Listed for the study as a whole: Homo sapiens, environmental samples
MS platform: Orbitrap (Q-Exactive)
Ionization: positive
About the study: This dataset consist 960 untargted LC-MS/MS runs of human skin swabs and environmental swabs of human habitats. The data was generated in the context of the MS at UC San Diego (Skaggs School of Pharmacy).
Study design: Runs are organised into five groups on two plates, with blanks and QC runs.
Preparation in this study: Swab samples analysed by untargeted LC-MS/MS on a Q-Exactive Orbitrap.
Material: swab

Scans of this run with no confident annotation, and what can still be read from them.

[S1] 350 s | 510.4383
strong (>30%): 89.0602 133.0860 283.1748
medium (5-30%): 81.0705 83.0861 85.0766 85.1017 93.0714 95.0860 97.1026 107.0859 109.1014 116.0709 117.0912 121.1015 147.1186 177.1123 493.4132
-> Ion C27H60NO7+, likely [M+NH4]+ of C27H56O7; structure open. This scan alone may not settle the call. Estimated probability 0.71.
Annotated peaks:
  81.0705 = C6H9+
  83.0861 = C6H11+
  85.1017 = C6H13+
  95.0860 = C7H11+
  107.0859 = C8H11+
  109.1014 = C8H13+
  117.0912 = C6H13O2+
  283.1748 = C12H27O7+
Ranked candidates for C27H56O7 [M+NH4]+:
  0.36 CCCCCCCCCCCCCCCOCCOCCOCCOCCOCCOCCO
  0.64 something else

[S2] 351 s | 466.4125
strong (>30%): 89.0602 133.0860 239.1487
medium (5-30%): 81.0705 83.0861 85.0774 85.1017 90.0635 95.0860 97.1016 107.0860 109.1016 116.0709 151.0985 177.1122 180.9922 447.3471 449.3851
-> Tentatively CCCCCCCCCCCCCCCOCCOCCOCCOCCOCCO or a related isomer (C25H52O6, [M+NH4]+). Likely class: Organooxygen compounds. Estimated probability 0.51.
Annotated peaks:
  81.0705 = C6H9+
  83.0861 = C6H11+
  85.1017 = C6H13+
  95.0860 = C7H11+
  97.1016 = C7H13+
  107.0860 = C8H11+
  109.1016 = C8H13+
  239.1487 = C10H23O6+
  449.3851 = C25H53O6+ loss of NH3
Ranked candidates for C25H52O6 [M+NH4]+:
  0.51 CCCCCCCCCCCCCCCOCCOCCOCCOCCOCCO
  0.49 something else

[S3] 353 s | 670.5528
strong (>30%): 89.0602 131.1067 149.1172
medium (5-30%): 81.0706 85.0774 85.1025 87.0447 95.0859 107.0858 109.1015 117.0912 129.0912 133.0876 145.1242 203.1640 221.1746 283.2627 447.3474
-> By mass alone: 149.1172 C7H17O3+, 131.1067 C7H15O2+, 129.0912 C7H13O2+, 117.0912 C6H13O2+, 109.1015 C8H13+, 107.0858 C8H11+, 95.0859 C7H11+, 89.0602 C4H9O2+, 87.0447 C4H7O2+. No formula scored well. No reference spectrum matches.

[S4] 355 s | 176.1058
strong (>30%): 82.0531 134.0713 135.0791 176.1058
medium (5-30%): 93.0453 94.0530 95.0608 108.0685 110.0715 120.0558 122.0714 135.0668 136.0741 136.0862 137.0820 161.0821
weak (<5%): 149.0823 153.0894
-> By mass alone: 161.0821 C8H9N4+, 137.0820 C6H9N4+, 134.0713 C7H8N3+, 122.0714 C6H8N3+, 120.0558 C6H6N3+, 110.0715 C5H8N3+. No formula scored well. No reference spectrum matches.

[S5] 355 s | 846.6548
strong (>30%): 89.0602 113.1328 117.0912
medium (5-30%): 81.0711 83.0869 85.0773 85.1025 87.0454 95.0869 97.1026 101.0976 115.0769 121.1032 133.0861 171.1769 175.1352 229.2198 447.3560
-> Best ion formula, uncertain: C43H92NO14+. This scan alone may not settle the call.

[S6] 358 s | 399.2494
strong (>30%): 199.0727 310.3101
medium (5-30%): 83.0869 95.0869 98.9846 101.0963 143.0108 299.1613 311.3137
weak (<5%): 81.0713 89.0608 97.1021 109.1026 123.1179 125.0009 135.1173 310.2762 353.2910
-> Composition C18H40O7P+; not identified further.

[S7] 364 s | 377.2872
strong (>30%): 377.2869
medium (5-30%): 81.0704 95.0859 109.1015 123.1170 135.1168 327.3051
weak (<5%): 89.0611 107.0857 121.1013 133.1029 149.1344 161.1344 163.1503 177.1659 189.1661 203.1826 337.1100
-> By mass alone: 135.1168 C10H15+, 123.1170 C9H15+, 109.1015 C8H13+, 107.0857 C8H11+, 95.0859 C7H11+, 81.0704 C6H9+. No formula scored well. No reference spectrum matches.

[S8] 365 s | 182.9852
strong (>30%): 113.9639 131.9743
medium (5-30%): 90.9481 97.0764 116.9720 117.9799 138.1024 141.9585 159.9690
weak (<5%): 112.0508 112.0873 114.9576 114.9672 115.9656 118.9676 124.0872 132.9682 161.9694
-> Likely inorganic or metal-containing ion. Estimated probability 0.80.
